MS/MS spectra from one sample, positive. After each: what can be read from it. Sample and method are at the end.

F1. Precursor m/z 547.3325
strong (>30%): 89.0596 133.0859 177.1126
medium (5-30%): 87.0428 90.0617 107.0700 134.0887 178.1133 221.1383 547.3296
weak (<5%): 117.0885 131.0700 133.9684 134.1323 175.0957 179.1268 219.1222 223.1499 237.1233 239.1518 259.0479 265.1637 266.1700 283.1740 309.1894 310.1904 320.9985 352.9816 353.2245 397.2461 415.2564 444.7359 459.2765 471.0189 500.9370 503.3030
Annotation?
Likely dodecaethylene glycol, OCCOCCOCCOCCOCCOCCOCCOCCOCCOCCOCCOCCO (C24H50O13, [M+H]+). Class: Organooxygen compounds. Estimated probability 0.70. It comes off at 2.2 min.
Possible structures for C24H50O13 [M+H]+ (probability): 0.70 dodecaethylene glycol, OCCOCCOCCOCCOCCOCCOCCOCCOCCOCCOCCOCCO; 0.30 none of these

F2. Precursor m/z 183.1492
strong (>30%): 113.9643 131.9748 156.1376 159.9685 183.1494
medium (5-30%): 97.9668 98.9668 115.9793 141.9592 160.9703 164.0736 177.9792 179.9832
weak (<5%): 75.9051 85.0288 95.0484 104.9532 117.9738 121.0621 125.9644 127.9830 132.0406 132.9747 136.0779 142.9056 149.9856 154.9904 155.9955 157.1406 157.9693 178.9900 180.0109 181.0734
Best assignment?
Likely formula C10H18N2O ([M+H]+, ion C10H19N2O+). Much of the strong signal is not assigned to this ion. It comes off at 2.2 min.

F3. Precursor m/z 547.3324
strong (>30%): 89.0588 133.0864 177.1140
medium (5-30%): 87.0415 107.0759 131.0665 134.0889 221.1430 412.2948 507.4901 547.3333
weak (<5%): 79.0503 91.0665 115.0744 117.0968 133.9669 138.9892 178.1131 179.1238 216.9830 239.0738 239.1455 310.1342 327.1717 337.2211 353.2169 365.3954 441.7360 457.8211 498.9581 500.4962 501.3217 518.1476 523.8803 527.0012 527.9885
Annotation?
Likely dodecaethylene glycol, OCCOCCOCCOCCOCCOCCOCCOCCOCCOCCOCCOCCO (C24H50O13, [M+H]+). This scan alone may not settle the call. Estimated probability 0.77. It comes off at 2.1 min.
Possible structures for C24H50O13 [M+H]+ (probability): 0.77 dodecaethylene glycol, OCCOCCOCCOCCOCCOCCOCCOCCOCCOCCOCCOCCO; 0.05 OCCOCCOCCOCCOCCOCCCCOCCOCCOCCOCCOCCOO; 0.18 none of these

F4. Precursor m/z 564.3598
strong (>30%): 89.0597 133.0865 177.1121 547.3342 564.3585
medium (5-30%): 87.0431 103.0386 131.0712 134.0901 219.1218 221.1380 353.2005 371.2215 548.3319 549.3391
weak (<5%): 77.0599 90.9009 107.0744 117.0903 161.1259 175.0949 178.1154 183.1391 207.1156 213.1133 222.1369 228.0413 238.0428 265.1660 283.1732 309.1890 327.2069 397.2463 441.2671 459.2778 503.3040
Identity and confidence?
[M+NH4]+ of C24H50O13: dodecaethylene glycol, OCCOCCOCCOCCOCCOCCOCCOCCOCCOCCOCCOCCO. Class: Organooxygen compounds. Estimated probability 0.97. It comes off at 2.2 min.
Possible structures for C24H50O13 [M+NH4]+ (probability): 0.97 dodecaethylene glycol, OCCOCCOCCOCCOCCOCCOCCOCCOCCOCCOCCOCCO; 0.03 none of these

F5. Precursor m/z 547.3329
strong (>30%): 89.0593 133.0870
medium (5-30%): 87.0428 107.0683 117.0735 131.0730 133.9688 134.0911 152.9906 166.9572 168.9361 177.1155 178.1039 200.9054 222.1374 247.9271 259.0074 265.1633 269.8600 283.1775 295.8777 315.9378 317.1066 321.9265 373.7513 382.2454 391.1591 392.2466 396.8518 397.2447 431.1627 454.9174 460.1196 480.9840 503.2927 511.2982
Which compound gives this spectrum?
Likely dodecaethylene glycol, OCCOCCOCCOCCOCCOCCOCCOCCOCCOCCOCCOCCO (C24H50O13, [M+H]+). It comes off at 2.1 min.

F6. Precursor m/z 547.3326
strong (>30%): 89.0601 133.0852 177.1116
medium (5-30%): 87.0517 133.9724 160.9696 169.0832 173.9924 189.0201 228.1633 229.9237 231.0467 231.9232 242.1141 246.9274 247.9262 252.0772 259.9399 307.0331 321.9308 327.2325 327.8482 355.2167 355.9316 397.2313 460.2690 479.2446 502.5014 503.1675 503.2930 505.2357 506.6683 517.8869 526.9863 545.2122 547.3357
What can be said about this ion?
Likely dodecaethylene glycol, OCCOCCOCCOCCOCCOCCOCCOCCOCCOCCOCCOCCO (C24H50O13, [M+H]+). Class: Organooxygen compounds. Estimated probability 0.82. It comes off at 2.1 min.
Possible structures for C24H50O13 [M+H]+ (probability): 0.82 dodecaethylene glycol, OCCOCCOCCOCCOCCOCCOCCOCCOCCOCCOCCOCCO; 0.06 OCCOCCOCCOCCOCCOCCCCOCCOCCOCCOCCOCCOO; 0.12 none of these

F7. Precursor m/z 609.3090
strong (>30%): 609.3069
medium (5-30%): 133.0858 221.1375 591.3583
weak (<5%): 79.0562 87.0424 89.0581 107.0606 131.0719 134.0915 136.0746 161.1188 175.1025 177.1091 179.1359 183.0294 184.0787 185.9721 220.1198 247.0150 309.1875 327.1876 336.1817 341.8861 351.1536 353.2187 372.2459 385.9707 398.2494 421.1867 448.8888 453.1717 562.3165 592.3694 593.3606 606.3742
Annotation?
By mass alone: 133.0858 C6H13O3+, 107.0606 C6H7N2+. Often a marker: 133.0858 (polyethylene glycol unit); isomers are possible. It comes off at 2.2 min.

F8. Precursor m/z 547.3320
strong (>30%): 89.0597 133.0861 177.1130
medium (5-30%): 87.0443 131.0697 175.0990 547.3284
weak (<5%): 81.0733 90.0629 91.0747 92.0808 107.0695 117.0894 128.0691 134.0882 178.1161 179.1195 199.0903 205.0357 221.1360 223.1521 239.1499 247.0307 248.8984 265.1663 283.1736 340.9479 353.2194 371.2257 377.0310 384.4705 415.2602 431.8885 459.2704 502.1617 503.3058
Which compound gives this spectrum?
Tentatively dodecaethylene glycol, OCCOCCOCCOCCOCCOCCOCCOCCOCCOCCOCCOCCO (C24H50O13, [M+H]+). Class: Organooxygen compounds. Estimated probability 0.69. It comes off at 2.2 min.
Possible structures for C24H50O13 [M+H]+ (probability): 0.69 dodecaethylene glycol, OCCOCCOCCOCCOCCOCCOCCOCCOCCOCCOCCOCCO; 0.31 none of these

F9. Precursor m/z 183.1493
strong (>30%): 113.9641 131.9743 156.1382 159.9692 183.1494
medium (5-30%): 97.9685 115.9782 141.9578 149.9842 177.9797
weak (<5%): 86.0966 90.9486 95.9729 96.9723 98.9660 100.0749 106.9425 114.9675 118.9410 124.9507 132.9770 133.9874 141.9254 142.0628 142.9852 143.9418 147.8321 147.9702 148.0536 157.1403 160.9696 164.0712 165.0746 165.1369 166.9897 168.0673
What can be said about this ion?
Likely formula C10H18N2O ([M+H]+, ion C10H19N2O+). Much of the strong signal is not assigned to this ion. It comes off at 2.1 min.

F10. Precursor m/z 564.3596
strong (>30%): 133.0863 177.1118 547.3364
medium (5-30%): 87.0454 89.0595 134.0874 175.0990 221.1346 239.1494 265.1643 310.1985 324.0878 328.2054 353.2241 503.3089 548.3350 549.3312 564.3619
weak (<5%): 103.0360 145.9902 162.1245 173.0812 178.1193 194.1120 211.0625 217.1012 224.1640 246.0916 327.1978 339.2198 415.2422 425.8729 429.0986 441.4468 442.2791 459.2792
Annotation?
Likely dodecaethylene glycol, OCCOCCOCCOCCOCCOCCOCCOCCOCCOCCOCCOCCO (C24H50O13, [M+NH4]+). This scan alone may not settle the call. Estimated probability 0.78. It comes off at 2.1 min.
Possible structures for C24H50O13 [M+NH4]+ (probability): 0.78 dodecaethylene glycol, OCCOCCOCCOCCOCCOCCOCCOCCOCCOCCOCCOCCO; 0.22 none of these

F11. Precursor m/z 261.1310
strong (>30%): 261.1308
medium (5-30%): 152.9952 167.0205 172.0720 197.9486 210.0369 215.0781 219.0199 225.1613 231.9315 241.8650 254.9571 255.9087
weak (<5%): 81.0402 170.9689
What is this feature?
The ion is C10H22NaO6+. This ion alone may not settle the call. It comes off at 2.1 min.

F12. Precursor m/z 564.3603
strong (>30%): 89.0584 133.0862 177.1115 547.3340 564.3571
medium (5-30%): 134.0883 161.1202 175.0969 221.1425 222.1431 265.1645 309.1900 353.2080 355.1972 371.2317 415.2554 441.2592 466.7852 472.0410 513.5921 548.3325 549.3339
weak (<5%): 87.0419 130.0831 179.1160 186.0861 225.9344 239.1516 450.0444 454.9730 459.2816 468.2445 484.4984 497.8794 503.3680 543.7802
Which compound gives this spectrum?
[M+NH4]+ of C24H50O13: dodecaethylene glycol, OCCOCCOCCOCCOCCOCCOCCOCCOCCOCCOCCOCCO. Class: Organooxygen compounds. Estimated probability 0.93. It comes off at 2.1 min.
Possible structures for C24H50O13 [M+NH4]+ (probability): 0.93 dodecaethylene glycol, OCCOCCOCCOCCOCCOCCOCCOCCOCCOCCOCCOCCO; 0.07 none of these

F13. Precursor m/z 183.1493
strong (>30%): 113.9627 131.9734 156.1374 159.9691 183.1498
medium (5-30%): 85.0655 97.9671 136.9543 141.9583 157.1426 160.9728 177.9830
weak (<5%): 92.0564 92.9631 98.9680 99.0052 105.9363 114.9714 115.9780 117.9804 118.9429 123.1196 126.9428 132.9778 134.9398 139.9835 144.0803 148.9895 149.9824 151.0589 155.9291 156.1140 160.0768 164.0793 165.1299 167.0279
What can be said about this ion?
Likely formula C10H18N2O ([M+H]+, ion C10H19N2O+). Much of the strong signal is not assigned to this ion. It comes off at 2.1 min.

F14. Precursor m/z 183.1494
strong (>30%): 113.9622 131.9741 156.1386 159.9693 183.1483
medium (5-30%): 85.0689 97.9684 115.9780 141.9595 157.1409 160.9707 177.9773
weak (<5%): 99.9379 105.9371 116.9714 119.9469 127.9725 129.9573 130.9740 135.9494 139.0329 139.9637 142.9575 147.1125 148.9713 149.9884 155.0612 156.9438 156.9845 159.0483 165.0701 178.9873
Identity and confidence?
Likely formula C10H18N2O ([M+H]+, ion C10H19N2O+). Much of the strong signal is not assigned to this ion. It comes off at 2.1 min.

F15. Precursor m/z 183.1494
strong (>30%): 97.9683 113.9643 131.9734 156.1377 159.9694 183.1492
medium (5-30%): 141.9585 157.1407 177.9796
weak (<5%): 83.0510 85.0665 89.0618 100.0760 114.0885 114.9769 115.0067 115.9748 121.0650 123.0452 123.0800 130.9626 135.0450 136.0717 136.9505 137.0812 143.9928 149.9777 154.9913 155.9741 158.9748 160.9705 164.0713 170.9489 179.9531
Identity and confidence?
Likely formula C10H18N2O ([M+H]+, ion C10H19N2O+). Much of the strong signal is not assigned to this ion. It comes off at 2.2 min.

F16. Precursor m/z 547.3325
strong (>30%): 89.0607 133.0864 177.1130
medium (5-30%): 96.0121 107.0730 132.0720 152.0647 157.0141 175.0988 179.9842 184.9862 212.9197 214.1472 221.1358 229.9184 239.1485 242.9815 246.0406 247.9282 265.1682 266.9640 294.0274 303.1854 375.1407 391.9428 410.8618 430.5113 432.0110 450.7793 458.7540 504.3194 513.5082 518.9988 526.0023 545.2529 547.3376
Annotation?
Likely dodecaethylene glycol, OCCOCCOCCOCCOCCOCCOCCOCCOCCOCCOCCOCCO (C24H50O13, [M+H]+). It comes off at 2.1 min.

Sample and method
Source: Homo sapiens
Acquired on: maXis
Material: feces (swab extract)
Extract: 90% ethanol
Dataset: AMG 500 09202016
